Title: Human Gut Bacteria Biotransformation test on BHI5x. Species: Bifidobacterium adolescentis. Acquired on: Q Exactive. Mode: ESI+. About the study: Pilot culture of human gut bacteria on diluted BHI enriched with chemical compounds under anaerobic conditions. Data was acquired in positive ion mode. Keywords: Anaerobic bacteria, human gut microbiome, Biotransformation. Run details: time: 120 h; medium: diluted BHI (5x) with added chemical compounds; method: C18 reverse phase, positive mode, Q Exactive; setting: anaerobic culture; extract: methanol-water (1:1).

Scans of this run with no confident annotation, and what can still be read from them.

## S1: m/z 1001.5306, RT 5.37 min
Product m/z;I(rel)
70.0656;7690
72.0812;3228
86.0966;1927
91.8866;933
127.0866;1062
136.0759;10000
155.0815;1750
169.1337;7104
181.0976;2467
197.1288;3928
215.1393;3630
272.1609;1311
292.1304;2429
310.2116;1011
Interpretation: Likely CC(C)CC(NC(=O)C(NC(=O)C1CCCN1C(=O)C(CCC(=O)O)NC(=O)C(CCC(N)=O)NC(=O)C(N)Cc1ccc(O)cc1)C(C)C)C(=O)NCC(=O)N1CCCC1C(=O)NC(C(=O)O)C(C)C or a close isomer (C47H72N10O14, [M+H]+). Class: Carboxylic acids and derivatives. (p = 0.72).
Ranked candidates for C47H72N10O14 [M+H]+: 0.72 CC(C)CC(NC(=O)C(NC(=O)C1CCCN1C(=O)C(CCC(=O)O)NC(=O)C(CCC(N)=O)NC(=O)C(N)Cc1ccc(O)cc1)C(C)C)C(=O)NCC(=O)N1CCCC1C(=O)NC(C(=O)O)C(C)C; 0.28 other

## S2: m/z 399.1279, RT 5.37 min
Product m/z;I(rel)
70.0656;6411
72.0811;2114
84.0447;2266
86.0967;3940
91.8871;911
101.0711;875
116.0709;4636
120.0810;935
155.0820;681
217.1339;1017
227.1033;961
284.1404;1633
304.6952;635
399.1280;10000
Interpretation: Tentatively Riboflavin, Cc1cc2nc3c(=O)[nH]c(=O)nc-3n(CC(O)C(O)C(O)CO)c2cc1C or a related isomer (C17H20N4O6, [M+Na]+). This ion alone may not settle the call. (p = 0.53)

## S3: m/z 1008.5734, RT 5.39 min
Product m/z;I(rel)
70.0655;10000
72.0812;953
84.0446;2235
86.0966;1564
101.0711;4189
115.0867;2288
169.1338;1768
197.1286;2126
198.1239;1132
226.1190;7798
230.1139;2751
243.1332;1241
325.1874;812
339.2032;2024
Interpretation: Assigned ions: 226.1190 C10H16N3O3+, 70.0655 C4H8N+. Best ion formula, uncertain: C46H78N11O14+. (p = 0.89)

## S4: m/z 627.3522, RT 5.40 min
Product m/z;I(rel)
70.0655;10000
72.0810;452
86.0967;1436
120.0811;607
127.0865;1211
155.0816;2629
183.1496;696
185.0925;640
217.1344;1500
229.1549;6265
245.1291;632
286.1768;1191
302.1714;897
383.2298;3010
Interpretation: Main product ions: 383.2298 C18H31N4O5+, 229.1549 C11H21N2O3+, 217.1344 C13H17N2O+, 155.0816 C7H11N2O2+, 86.0967 C5H12N+, 70.0655 C4H8N+. Likely Isoleucine, L-prolyl-phenylalanyl-prolylglycyl-prolyl-, CCC(C)C(NC(=O)C1CCCN1C(=O)CNC(=O)C1CCCN1C(=O)C(Cc1ccccc1)NC(=O)C1CCCN1)C(=O)O or a close isomer (C32H46N6O7, [M+H]+). Class: Polypeptides. (p = 0.74).
Ranked candidates for C32H46N6O7 [M+H]+: 0.74 Isoleucine, L-prolyl-phenylalanyl-prolylglycyl-prolyl-, CCC(C)C(NC(=O)C1CCCN1C(=O)CNC(=O)C1CCCN1C(=O)C(Cc1ccccc1)NC(=O)C1CCCN1)C(=O)O; 0.26 other

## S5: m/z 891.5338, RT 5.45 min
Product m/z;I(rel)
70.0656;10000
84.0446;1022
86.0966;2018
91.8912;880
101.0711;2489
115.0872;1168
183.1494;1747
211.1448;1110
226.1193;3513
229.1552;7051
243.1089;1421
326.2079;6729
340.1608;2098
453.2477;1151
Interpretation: Peaks explained: 326.2079 C16H28N3O4+, 229.1552 C11H21N2O3+, 226.1193 C10H16N3O3+, 70.0656 C4H8N+. Tentatively CCC(C)C(NC(=O)C(CC(N)=O)NC(=O)C(CCC(N)=O)NC(=O)C1CCCN1C(=O)C(N)CC(C)C)C(=O)N1CCCC1C(=O)N1CCCC1C(=O)NC(CC(C)C)C(=O)O or a related isomer (C42H70N10O11, [M+H]+). (p = 0.52).
Ranked candidates for C42H70N10O11 [M+H]+: 0.35 CCC(C)C(NC(=O)C(CC(N)=O)NC(=O)C(CCC(N)=O)NC(=O)C1CCCN1C(=O)C(N)CC(C)C)C(=O)N1CCCC1C(=O)N1CCCC1C(=O)NC(CC(C)C)C(=O)O; 0.65 other

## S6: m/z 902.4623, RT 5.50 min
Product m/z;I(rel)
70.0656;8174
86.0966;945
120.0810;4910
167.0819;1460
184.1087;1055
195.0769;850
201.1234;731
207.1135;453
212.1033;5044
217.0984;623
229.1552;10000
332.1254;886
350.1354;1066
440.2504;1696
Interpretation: Tentatively CCC(C)C(NC(=O)C1CCCN1C(=O)C(CC(N)=O)NC(=O)C1CCCN1C(=O)C(NC(=O)C(CC(=O)O)NC(=O)C(CO)NC(=O)C(N)Cc1ccccc1)C(C)CC)C(=O)O or a related isomer (C42H63N9O13, [M+H]+). (p = 0.51).
Ranked candidates for C42H63N9O13 [M+H]+: 0.28 CCC(C)C(NC(=O)C1CCCN1C(=O)C(CC(N)=O)NC(=O)C1CCCN1C(=O)C(NC(=O)C(CC(=O)O)NC(=O)C(CO)NC(=O)C(N)Cc1ccccc1)C(C)CC)C(=O)O; 0.03 CCC(C)C(NC(=O)C(CC(=O)O)NC(=O)C(CO)NC(=O)C(N)Cc1ccccc1)C(=O)N1CCCC1C(=O)NC(CC(N)=O)C(=O)N1CCCC1C(=O)NC(CC(C)C)C(=O)O (in silico); 0.69 other

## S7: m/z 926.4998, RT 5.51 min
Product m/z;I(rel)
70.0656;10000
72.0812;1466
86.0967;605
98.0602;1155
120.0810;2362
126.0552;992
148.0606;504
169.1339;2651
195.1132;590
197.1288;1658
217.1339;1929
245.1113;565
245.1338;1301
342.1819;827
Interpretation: Tentatively CCC(C)C(NC(=O)C(Cc1ccccc1)NC(=O)C1CCCN1C(=O)C1CCCN1C(=O)C(N)C(C)C)C(=O)NC(CCC(N)=O)C(=O)N1CCCC1C(=O)NC(CCC(=O)O)C(=O)O or a related isomer (C45H67N9O12, [M+H]+). (p = 0.52).
Ranked candidates for C45H67N9O12 [M+H]+: 0.15 CCC(C)C(NC(=O)C(Cc1ccccc1)NC(=O)C1CCCN1C(=O)C1CCCN1C(=O)C(N)C(C)C)C(=O)NC(CCC(N)=O)C(=O)N1CCCC1C(=O)NC(CCC(=O)O)C(=O)O; 0.04 CC(C)CC(NC(=O)C(Cc1ccccc1)NC(=O)C1CCCN1C(=O)C1CCCN1C(=O)C(N)C(C)C)C(=O)NC(CCC(N)=O)C(=O)N1CCCC1C(=O)NC(CCC(=O)O)C(=O)O (in silico); 0.81 other

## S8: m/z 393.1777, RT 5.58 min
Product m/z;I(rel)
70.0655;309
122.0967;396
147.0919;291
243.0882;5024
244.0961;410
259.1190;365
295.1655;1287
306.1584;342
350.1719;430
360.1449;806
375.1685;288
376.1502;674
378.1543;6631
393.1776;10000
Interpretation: Precursor loses NH3 to 376.1502. Assigned ions: 295.1655 C15H23N2O4+, 243.0882 C12H11N4O2+. [M+H]+ of C18H24N4O6, probably Cc1cc2c(cc1C)N(CC(O)C(O)C(O)CO)c1[nH]c(=O)[nH]c(=O)c1N2C. (p = 0.72).
Ranked candidates for C18H24N4O6 [M+H]+: 0.72 Cc1cc2c(cc1C)N(CC(O)C(O)C(O)CO)c1[nH]c(=O)[nH]c(=O)c1N2C; 0.28 other
